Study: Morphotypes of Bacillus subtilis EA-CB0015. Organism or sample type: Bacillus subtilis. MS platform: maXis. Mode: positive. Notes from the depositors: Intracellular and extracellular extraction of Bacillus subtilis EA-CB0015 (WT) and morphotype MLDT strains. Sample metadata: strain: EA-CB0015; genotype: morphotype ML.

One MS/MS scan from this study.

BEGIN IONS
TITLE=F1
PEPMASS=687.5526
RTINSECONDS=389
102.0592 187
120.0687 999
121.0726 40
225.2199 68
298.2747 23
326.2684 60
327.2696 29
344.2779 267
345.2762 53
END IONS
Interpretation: Tentatively Ser-C16:0, CCCCCCCCCCCCCCCC(=O)NC(CO)C(=O)O or a related isomer (C19H37NO4, [2M+H]+). Another ion of the same compound would help confirm this. Estimated probability 0.53.
Assigned peaks: 345.2762 C18H37N2O4+; 344.2779 C19H38NO4+; 326.2684 C19H36NO3+; 225.2199 C15H29O+
